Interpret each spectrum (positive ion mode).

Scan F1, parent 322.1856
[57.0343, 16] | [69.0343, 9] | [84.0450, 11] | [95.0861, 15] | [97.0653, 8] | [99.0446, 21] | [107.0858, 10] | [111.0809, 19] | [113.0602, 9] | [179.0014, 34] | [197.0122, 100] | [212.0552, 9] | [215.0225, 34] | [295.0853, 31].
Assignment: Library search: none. No confident formula. Low-mass fragments fit 113.0602 C6H9O2+, 111.0809 C7H11O+, 107.0858 C8H11+, 99.0446 C5H7O2+, 97.0653 C6H9O+, 95.0861 C7H11+, 84.0450 C4H6NO+. RT 230 s.

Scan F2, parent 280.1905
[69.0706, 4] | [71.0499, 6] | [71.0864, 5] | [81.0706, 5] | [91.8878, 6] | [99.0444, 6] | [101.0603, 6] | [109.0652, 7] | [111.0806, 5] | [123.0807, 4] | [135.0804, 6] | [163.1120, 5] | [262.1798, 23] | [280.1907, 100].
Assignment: The ion is C16H26NO3+. Confidence 0.97. RT 187 s.
Peaks: 69.0706: C5H9+; 71.0499: C4H7O+; 71.0864: C5H11+; 81.0706: C6H9+; 99.0444: C5H7O2+; 101.0603: C5H9O2+; 109.0652: C7H9O+; 111.0806: C7H11O+; 123.0807: C8H11O+; 135.0804: C9H11O+; 163.1120: C11H15O+; 280.1907: C16H26NO3+ precursor

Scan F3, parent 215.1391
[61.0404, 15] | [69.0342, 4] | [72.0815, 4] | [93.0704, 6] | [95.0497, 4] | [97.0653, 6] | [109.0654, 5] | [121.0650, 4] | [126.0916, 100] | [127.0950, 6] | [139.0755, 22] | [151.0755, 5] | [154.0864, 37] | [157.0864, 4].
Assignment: Likely formula C10H18N2O3 ([M+H]+, ion C10H19N2O3+). Confidence 0.86. RT 74 s.
Peaks: 93.0704: C7H9+; 95.0497: C6H7O+; 97.0653: C6H9O+; 109.0654: C7H9O+; 126.0916: C7H12NO+; 139.0755: C8H11O2+; 151.0755: C9H11O2+; 154.0864: C8H12NO2+

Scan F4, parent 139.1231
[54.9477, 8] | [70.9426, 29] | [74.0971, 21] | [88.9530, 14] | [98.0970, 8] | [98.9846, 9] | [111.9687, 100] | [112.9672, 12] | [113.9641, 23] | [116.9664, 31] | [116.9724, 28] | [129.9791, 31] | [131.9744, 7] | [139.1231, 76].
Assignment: Ion formula probably C8H15N2+. The call may need more than this one scan. Much of the strong signal is not assigned to this ion. RT 587 s.

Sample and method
Source: Homo sapiens
MS platform: Q Exactive
Study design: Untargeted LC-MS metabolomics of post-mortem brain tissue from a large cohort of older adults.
Material: brain tissue
Study: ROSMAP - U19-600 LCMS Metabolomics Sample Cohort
Tags: brain
Accession: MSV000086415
